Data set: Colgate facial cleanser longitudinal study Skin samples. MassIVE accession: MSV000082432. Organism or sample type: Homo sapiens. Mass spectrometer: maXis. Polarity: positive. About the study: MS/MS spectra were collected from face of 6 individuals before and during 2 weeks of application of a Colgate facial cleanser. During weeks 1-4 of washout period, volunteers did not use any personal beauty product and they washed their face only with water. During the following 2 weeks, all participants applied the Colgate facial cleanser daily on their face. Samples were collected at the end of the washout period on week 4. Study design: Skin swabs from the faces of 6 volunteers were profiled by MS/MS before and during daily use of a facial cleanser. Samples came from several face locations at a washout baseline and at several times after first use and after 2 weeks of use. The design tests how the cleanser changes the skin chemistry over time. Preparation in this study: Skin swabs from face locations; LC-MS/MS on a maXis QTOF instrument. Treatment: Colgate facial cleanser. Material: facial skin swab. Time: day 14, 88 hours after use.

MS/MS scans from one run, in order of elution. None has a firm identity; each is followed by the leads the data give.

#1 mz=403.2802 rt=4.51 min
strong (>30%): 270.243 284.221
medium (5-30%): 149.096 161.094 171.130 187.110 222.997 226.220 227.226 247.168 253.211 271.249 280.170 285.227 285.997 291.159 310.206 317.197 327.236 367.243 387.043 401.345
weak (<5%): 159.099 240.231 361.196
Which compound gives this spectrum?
[M+H]+ of C20H38N2O6; a weak lead is CCCCCCCCCCCC(=O)NCCN(CCOCC(=O)O)CC(=O)O or something close to it. A better scan would help confirm this. Confidence 0.50.
Candidates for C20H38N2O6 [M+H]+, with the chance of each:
  CCCCCCCCCCCC(=O)NCCN(CCOCC(=O)O)CC(=O)O 50%
  other 50%
Fragment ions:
  149.096 = C10H13O+
  187.110 = C13H15O+
  270.243 = C16H32NO2+
  284.221 = C16H30NO3+
  317.197 = C16H29O6+ (loss of C4H10N2)

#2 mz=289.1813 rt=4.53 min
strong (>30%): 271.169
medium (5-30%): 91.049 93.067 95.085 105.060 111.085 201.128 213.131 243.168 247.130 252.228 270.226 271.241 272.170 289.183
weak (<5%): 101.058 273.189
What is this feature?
Ion formula probably C15H29O3S+. A better scan would help confirm this.

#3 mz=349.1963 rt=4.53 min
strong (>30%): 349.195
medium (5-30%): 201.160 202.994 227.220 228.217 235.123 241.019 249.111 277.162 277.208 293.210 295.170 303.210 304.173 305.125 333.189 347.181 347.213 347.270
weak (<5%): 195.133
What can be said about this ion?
Ion formula probably C18H30NaO5+. This ion alone may not settle the call.

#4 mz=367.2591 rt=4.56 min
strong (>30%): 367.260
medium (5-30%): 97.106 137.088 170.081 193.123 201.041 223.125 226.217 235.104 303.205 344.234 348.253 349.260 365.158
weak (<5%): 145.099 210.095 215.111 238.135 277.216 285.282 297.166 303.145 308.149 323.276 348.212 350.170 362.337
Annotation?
Ion formula probably C18H36N2NaO4+. This ion alone may not settle the call.

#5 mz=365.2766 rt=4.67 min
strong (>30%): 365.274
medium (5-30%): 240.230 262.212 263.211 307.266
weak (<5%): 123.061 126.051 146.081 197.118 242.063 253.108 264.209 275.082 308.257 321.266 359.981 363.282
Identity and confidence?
Ion formula probably C19H38N2NaO3+. A better scan would help confirm this.

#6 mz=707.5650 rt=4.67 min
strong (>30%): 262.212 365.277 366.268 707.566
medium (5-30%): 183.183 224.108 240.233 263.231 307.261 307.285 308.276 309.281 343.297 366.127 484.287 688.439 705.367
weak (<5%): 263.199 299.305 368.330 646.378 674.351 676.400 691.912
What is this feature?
Likely Lauramidopropyl betaine, CCCCCCCCCCCC(=O)NCCC[N+](C)(C)CC(=O)[O-] or a close isomer (C19H38N2O3, [2M+Na]+). This ion alone may not settle the call. Confidence 0.73.
Fragment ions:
  224.108 = C15H14NO+
  240.233 = C15H30NO+
  263.231 = C13H31N2O3+
  707.566 = C38H76N4NaO6+ (precursor)

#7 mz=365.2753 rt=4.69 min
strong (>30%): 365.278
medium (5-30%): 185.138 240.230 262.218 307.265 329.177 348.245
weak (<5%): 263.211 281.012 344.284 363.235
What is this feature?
Ion formula C19H38N2NaO3+; adduct and structure open. A better scan would help confirm this.

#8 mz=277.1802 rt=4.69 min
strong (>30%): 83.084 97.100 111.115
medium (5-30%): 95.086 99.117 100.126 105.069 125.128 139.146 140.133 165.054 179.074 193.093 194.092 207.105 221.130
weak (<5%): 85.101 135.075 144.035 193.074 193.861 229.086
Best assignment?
Ion formula probably C14H29O3S+. A better scan would help confirm this. Some main peaks are unassigned, so the spectrum may be mixed.

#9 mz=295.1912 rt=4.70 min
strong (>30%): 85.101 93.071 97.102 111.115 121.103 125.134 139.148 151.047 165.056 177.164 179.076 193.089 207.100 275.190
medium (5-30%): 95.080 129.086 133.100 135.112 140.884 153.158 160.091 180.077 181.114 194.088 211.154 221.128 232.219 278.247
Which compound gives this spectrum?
Ion formula probably C14H31O4S+. A better scan would help confirm this. Some main peaks are unassigned, so the spectrum may be mixed.

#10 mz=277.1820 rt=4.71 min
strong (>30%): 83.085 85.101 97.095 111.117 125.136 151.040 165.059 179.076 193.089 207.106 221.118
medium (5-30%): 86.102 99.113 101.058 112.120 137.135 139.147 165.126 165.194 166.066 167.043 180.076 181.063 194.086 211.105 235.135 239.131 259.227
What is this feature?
Ion formula probably C14H29O3S+. A better scan would help confirm this.

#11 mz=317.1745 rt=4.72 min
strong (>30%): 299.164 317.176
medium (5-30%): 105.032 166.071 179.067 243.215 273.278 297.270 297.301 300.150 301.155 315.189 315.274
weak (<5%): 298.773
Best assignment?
Ion formula probably C19H25O4+. A better scan would help confirm this. Confidence 0.77.
Fragment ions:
  299.164 = C19H23O3+ (loss of H2O)
  317.176 = C19H25O4+ (precursor)

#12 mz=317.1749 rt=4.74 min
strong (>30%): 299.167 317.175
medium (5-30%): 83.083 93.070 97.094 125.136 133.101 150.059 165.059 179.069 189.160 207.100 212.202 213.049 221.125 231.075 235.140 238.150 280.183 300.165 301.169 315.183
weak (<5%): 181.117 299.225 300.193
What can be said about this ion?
Ion formula probably C19H25O4+. A better scan would help confirm this.

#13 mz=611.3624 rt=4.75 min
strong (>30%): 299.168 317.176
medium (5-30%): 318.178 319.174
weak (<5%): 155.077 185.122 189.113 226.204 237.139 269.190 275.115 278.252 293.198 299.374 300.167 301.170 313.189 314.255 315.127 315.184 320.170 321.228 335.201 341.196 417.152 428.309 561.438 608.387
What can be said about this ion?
Ion formula probably C28H60NaO8S2+. Confidence 0.67.

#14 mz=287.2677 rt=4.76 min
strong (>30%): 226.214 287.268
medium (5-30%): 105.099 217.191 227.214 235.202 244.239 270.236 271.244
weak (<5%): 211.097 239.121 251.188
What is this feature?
Ion formula probably C16H35N2O2+. A better scan would help confirm this. Confidence 0.82.
Candidates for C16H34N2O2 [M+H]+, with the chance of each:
  N-[2-(2-hydroxyethylamino)ethyl]dodecanamide, CCCCCCCCCCCC(=O)NCCNCCO 16%
  N-[2-(2-aminoethoxy)ethyl]dodecanamide, CCCCCCCCCCCC(=O)NCCOCCN 6%
  other 78%
Fragment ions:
  217.191 = C11H25N2O2+ (loss of C5H10)
  226.214 = C14H28NO+ (loss of C2H7NO)
  287.268 = C16H35N2O2+ (precursor)

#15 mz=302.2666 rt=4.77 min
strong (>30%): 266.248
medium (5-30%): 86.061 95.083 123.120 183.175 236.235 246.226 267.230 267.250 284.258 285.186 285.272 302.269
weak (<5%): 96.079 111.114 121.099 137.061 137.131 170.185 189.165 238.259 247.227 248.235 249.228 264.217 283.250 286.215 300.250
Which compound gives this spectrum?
C17H36NO3+; most likely C17H35NO3 as [M+H]+. No structure assigned. A better scan would help confirm this. Confidence 0.75.
Candidates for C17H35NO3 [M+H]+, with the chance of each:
  2-dodecyl-5-(hydroxymethyl)pyrrolidine-3,4-diol, CCCCCCCCCCCCC1NC(CO)C(O)C1O 9%
  2-(hydroxymethyl)-6-undecylpiperidine-3,4-diol, CCCCCCCCCCCC1CC(O)C(O)C(CO)N1 9%
  5-dodecoxypiperidine-3,4-diol, CCCCCCCCCCCCOC1CNCC(O)C1O 5%
  other 77%
Fragment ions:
  86.061 = C4H8NO+
  183.175 = C12H23O+
  248.235 = C17H30N+ (loss of 3 H2O)
  266.248 = C17H32NO+ (loss of 2 H2O)
  267.230 = C17H31O2+ (loss of H2O + NH3)
  284.258 = C17H34NO2+ (loss of H2O)
  302.269 = C17H36NO3+ (precursor)
